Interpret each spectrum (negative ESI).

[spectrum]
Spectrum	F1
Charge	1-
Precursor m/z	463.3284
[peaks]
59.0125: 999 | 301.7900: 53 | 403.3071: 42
Best ion formula, uncertain: C24H47O8-. A better scan would help confirm this. Observed at 12.5 min. Collision energy 40.

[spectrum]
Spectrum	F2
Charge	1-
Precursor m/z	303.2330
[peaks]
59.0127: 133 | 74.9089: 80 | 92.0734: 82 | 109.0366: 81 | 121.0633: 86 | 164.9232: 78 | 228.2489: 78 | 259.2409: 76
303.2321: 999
Ion formula C20H31O2-; adduct and structure open. A better scan would help confirm this. Observed at 12.5 min. Collision energy 40.

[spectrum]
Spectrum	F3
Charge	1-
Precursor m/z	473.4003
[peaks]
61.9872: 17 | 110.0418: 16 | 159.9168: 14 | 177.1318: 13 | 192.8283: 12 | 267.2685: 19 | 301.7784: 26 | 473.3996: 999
Ion formula C31H53O3-; adduct and structure open. A better scan would help confirm this. Observed at 12.5 min. Collision energy 40.

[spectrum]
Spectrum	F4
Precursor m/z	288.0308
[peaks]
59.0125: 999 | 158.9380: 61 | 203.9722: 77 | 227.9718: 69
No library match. Candidate ion formulas, none certain: C9H10N3O6S- (66% of fragment height). The spectrum may be mixed. Observed at 12.5 min. Collision energy 40.

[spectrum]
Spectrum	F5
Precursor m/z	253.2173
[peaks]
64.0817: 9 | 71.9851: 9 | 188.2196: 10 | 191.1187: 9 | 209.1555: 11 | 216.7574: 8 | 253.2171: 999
Best ion formula, uncertain: C16H29O2-. A better scan would help confirm this. Observed at 12.5 min. Collision energy 40.

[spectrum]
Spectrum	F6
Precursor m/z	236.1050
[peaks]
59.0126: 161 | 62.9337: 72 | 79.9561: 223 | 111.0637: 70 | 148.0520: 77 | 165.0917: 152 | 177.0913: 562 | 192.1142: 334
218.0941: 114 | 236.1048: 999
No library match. Formula: undetermined. Neutral losses: H2O to 218.0941, CO2 to 192.1142. Observed at 12.5 min. Collision energy 40.

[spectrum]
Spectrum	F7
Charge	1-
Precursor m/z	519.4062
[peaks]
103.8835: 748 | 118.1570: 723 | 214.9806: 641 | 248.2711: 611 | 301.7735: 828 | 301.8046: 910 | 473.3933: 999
Best ion formula, uncertain: C32H55O5-. A better scan would help confirm this. Much of the strong signal is not assigned to this ion. Observed at 12.5 min. Collision energy 40.

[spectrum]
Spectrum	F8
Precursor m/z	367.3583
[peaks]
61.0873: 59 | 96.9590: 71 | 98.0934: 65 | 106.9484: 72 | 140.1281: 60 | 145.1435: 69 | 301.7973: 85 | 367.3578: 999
Best ion formula, uncertain: C24H47O2-. A better scan would help confirm this. The spectrum may be mixed. Observed at 12.5 min. Collision energy 40.

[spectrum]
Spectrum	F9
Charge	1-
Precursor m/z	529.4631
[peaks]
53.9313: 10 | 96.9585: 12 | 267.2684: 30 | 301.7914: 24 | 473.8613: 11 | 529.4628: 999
Best ion formula, uncertain: C35H61O3-. Observed at 12.6 min. Collision energy 40.

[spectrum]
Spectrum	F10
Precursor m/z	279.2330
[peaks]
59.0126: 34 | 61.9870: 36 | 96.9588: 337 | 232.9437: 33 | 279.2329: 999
Best ion formula, uncertain: C18H31O2-. A better scan would help confirm this. Observed at 12.6 min. Collision energy 40.

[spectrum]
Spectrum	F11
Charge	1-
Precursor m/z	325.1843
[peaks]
183.0110: 397 C8H7O3S- | 184.0189: 28 | 197.0268: 26 C9H9O3S- | 325.1841: 999 C18H29O3S- precursor
Likely formula C18H30O3S ([M-H]-, ion C18H29O3S-). A better scan would help confirm this. Confidence 0.91. Observed at 12.6 min. Collision energy 40.
Candidates for C18H30O3S [M-H]-, with the chance of each: 4-dodecan-3-ylbenzenesulfonic acid, CCCCCCCCCC(CC)c1ccc(S(=O)(=O)O)cc1 0.16; 4-dodecan-6-ylbenzenesulfonic acid, CCCCCCC(CCCCC)c1ccc(S(=O)(=O)O)cc1 0.11; 4-dodecan-2-ylbenzenesulfonic acid, CCCCCCCCCCC(C)c1ccc(S(=O)(=O)O)cc1 0.06; Dodecylbenzenesulfonic acid, CCCCCCCCCCCCc1ccc(S(=O)(=O)O)cc1 0.05; not listed 0.62

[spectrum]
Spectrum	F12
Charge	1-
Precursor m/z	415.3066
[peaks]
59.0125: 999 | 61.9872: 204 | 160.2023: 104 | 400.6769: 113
Best ion formula, uncertain: C23H43O6-. A better scan would help confirm this. Observed at 12.6 min. Collision energy 40.

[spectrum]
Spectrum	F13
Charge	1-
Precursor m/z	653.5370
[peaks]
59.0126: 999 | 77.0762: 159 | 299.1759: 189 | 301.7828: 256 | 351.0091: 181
Best ion formula, uncertain: C39H73O7-. Observed at 12.6 min. Collision energy 40.

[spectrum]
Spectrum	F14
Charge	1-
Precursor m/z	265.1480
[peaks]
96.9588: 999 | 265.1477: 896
Ion formula C12H25O4S-; adduct and structure open. A better scan would help confirm this. Observed at 12.6 min. Collision energy 40.

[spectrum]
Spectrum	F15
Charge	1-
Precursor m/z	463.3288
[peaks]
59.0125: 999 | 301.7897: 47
Best ion formula, uncertain: C24H47O8-. Observed at 12.6 min. Collision energy 40.

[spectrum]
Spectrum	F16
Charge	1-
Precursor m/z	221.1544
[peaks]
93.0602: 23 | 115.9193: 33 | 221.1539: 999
Best ion formula, uncertain: C14H21O2-. A better scan would help confirm this. Observed at 12.6 min. Collision energy 40.

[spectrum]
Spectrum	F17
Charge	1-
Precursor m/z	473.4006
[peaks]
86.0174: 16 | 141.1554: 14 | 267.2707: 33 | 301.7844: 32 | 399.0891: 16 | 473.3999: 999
Best ion formula, uncertain: C31H53O3-. Observed at 12.6 min. Collision energy 40.

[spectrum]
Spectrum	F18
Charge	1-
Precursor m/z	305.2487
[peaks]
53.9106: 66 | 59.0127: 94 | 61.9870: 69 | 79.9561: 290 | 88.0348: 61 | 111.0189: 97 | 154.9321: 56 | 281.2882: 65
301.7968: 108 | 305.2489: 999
Best ion formula, uncertain: C20H33O2-. A better scan would help confirm this. Observed at 12.6 min. Collision energy 40.

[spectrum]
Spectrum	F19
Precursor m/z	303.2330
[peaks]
56.9210: 62 | 172.9618: 65 | 259.2429: 138 C19H31- (CO2 lost) | 303.2330: 999 C20H31O2- precursor
Likely formula C20H32O2 ([M-H]-, ion C20H31O2-). A better scan would help confirm this. Confidence 0.84. Observed at 12.6 min. Collision energy 40.

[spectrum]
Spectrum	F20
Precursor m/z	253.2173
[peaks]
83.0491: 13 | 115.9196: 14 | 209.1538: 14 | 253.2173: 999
Best ion formula, uncertain: C16H29O2-. A better scan would help confirm this. Observed at 12.6 min. Collision energy 40.

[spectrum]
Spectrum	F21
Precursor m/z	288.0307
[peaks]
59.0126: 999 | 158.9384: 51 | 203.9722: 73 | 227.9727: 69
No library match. Candidate ion formulas, none certain: C9H10N3O6S- (63% of fragment height). The spectrum may be mixed. Observed at 12.6 min. Collision energy 40.

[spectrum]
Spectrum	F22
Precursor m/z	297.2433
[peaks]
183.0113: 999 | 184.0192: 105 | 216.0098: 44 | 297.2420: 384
Ion formula C18H33O3-; adduct and structure open. The spectrum may be mixed. Observed at 12.6 min. Collision energy 40.

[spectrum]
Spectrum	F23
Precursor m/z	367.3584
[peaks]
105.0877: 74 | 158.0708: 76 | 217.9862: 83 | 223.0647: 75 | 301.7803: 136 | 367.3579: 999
Best ion formula, uncertain: C24H47O2-. The spectrum may be mixed. Observed at 12.6 min. Collision energy 40.

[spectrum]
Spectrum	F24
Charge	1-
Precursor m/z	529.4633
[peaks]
83.0870: 10 C6H11- | 267.2693: 26 C18H35O- | 301.8026: 14 | 333.8627: 12 | 529.4622: 999 C35H61O3- precursor
Best ion formula, uncertain: C35H61O3-. Confidence 0.81. Observed at 12.6 min. Collision energy 40.

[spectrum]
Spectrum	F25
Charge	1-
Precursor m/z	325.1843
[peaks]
183.0113: 423 C8H7O3S- | 184.0193: 26 | 197.0273: 29 C9H9O3S- | 325.1844: 999 C18H29O3S- precursor
Tentatively 4-dodecan-6-ylbenzenesulfonic acid, CCCCCCC(CCCCC)c1ccc(S(=O)(=O)O)cc1 or a related isomer (C18H30O3S, [M-H]-). Likely class: Benzene and substituted derivatives. Confidence 0.52. Observed at 12.6 min. Collision energy 40.
Candidates for C18H30O3S [M-H]-, with the chance of each: 4-dodecan-3-ylbenzenesulfonic acid, CCCCCCCCCC(CC)c1ccc(S(=O)(=O)O)cc1 0.30; 4-dodecan-2-ylbenzenesulfonic acid, CCCCCCCCCCC(C)c1ccc(S(=O)(=O)O)cc1 0.09; 4-dodecan-6-ylbenzenesulfonic acid, CCCCCCC(CCCCC)c1ccc(S(=O)(=O)O)cc1 0.03; 4-(4,6,8-trimethylnonan-3-yl)benzenesulfonic acid, CCC(c1ccc(S(=O)(=O)O)cc1)C(C)CC(C)CC(C)C 0.03; not listed 0.55

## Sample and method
Species: Homo sapiens
MS platform: Thermo Q Exactive HF hybrid Orbitrap
Study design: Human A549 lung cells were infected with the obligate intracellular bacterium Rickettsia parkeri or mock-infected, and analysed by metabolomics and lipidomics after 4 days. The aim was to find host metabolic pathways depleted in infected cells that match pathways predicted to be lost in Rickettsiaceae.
Material: A549 cells
Treatment: mock infection (DMEM only)
Time: 4 days
Strain: A549
Title: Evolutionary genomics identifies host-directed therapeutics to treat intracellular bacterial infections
